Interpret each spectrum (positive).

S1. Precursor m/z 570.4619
57.0707 4
59.0613 30
71.0864 4
85.1021 3
86.0973 9
87.0452 3
88.1130 3
89.0605 100 C4H9O2+
91.9321 19
103.0398 3
104.1076 23
125.0001 3
133.0863 55 C6H13O3+
146.9820 3
177.1124 17 C8H17O4+
184.0734 23
185.0778 2
227.2012 3
315.1284 60
316.1316 4
359.1551 9
371.2281 50 C16H35O9+
372.2338 4
403.1825 6
553.2723 23
553.4255 2
554.2740 8
570.4576 11 C29H64NO9+ precursor
Best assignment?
Best ion formula, uncertain: C29H64NO9+. A better scan would help confirm this. Retention 249 s.

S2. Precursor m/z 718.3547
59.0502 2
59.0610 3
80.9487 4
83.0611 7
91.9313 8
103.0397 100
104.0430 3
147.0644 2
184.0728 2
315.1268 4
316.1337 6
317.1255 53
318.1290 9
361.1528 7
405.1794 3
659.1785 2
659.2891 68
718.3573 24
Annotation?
Low-mass fragments fit 103.0397 C4H7O3+, 83.0611 C4H7N2+. Retention 249 s.

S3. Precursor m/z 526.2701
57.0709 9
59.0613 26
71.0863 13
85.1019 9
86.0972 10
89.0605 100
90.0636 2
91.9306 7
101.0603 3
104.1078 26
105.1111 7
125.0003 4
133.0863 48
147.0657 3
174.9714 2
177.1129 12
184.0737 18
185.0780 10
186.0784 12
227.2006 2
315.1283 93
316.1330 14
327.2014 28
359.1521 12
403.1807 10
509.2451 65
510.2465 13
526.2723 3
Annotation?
Formula candidates: C24H40N5O6S+, score 0.08. Losses from the precursor: NH3 to 509.2451. Low-mass fragments fit 104.1078 C5H14NO+, 89.0605 C4H9O2+, 86.0972 C5H12N+, 85.1019 C6H13+, 71.0863 C5H11+, 59.0613 C2H7N2+, 57.0709 C4H9+. Retention 250 s.

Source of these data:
Species: Homo sapiens
Mass spectrometer: Q-Exactive
Preparation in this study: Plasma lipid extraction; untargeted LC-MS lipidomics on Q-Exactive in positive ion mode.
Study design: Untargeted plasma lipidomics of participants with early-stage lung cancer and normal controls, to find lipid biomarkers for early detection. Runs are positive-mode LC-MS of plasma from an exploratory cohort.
Method: positive mode LC-MS, Q-Exactive
Clinical group: normal control
Material: plasma
Study: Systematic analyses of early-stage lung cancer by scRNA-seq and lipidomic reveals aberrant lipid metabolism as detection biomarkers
